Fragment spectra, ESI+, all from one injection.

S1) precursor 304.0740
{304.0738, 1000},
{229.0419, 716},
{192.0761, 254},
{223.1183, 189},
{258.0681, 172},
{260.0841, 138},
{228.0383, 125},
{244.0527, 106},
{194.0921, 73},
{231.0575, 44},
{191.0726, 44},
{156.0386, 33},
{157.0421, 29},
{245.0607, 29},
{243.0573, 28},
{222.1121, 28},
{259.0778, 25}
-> Mass differences fit CO2 to 260.0841, C2H4O2 to 244.0527, C2H5NO2 to 229.0419. Formula: undetermined. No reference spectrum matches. Retention time: 338 s.

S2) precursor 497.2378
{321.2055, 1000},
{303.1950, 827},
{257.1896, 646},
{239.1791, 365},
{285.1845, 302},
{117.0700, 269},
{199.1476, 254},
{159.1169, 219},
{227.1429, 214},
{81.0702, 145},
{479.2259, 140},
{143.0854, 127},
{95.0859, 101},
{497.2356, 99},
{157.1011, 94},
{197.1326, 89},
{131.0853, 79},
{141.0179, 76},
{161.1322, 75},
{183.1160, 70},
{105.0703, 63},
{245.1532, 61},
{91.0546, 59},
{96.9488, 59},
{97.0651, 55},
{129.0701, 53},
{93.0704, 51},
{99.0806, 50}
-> Best ion formula, uncertain: C25H37O10+. Retention time: 338 s.

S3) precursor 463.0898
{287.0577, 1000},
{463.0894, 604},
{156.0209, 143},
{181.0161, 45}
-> [M+H]+ of C21H19ClN2O8; probably Oxazepam glucuronide, O=C1Nc2ccc(Cl)cc2C(c2ccccc2)=NC1OC1OC(C(=O)O)C(O)C(O)C1O or a near isomer. Class: Organooxygen compounds. This scan alone may not settle the call. Retention time: 338 s.
Candidates for C21H19ClN2O8 [M+H]+, with the chance of each: Oxazepam glucuronide, O=C1Nc2ccc(Cl)cc2C(c2ccccc2)=NC1OC1OC(C(=O)O)C(O)C(O)C1O, p=0.85; other, p=0.15

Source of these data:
Organism: Homo sapiens
Instrument: Q Exactive Plus
Study design: Demo dataset from two patients with COVID-19, prepared for a feature-based molecular networking workshop.
Sample: clinical group: COVID-19
Data set: R COV01 Demo Datasets Workshop GNPS FBMN Patients 17 and 18
Accession: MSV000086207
